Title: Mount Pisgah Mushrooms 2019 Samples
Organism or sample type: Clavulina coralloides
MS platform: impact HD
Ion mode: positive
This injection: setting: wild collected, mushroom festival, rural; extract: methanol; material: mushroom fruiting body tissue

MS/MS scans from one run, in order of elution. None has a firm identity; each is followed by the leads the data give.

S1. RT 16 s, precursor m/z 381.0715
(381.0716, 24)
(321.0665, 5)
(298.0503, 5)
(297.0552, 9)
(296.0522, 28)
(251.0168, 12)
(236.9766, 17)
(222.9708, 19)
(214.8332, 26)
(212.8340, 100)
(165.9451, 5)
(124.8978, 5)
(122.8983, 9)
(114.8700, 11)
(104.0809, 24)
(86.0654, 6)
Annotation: Likely inorganic or metal-containing ion. (p = 0.80)

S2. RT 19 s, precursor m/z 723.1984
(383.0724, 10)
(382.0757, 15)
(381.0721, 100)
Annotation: Ranked ion formulas (unconfirmed): C23H40N4O20P+ (100% of fragment height).

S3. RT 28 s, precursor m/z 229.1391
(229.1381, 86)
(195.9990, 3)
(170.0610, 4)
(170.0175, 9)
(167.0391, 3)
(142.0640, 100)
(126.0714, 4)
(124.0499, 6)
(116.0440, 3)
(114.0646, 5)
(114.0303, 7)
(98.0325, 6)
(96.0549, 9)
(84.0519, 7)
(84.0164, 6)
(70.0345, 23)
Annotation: Low-mass fragments fit 124.0499 C5H6N3O+, 96.0549 C4H6N3+.

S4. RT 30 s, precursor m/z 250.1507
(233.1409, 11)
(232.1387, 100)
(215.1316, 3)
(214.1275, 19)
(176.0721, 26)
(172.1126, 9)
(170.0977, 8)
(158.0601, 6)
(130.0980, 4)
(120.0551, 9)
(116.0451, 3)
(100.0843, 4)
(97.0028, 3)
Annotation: Losses from the precursor: H2O to 232.1387.

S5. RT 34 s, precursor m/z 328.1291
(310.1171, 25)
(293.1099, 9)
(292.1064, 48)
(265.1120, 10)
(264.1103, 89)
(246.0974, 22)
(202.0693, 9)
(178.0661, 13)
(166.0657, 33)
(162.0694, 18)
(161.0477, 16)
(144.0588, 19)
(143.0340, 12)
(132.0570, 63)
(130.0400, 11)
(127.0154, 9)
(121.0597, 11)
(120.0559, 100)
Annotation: Losses from the precursor: H2O to 310.1171, 2 H2O to 292.1064.

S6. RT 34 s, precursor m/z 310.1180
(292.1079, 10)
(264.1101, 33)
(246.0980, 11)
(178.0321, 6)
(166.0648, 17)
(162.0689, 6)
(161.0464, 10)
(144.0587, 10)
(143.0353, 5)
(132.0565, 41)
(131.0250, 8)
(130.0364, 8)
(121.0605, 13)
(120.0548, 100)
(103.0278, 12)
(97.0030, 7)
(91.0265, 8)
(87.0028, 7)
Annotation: Losses from the precursor: H2O to 292.1079. Low-mass fragments fit 120.0548 C6H6N3+.

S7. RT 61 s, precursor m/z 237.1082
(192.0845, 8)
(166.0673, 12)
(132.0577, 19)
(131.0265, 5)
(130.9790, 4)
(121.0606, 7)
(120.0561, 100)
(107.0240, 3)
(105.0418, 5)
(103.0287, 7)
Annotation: Ranked ion formulas (unconfirmed): C8H17N2O6+ (52% of fragment height).

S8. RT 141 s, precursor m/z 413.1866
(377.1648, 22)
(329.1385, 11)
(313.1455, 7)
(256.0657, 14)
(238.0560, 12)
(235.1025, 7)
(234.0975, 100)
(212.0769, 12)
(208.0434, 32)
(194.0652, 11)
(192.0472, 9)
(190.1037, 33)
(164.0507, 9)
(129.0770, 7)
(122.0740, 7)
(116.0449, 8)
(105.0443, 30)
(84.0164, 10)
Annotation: Losses from the precursor: 2 H2O to 377.1648. Low-mass fragments fit 105.0443 C6H5N2+.
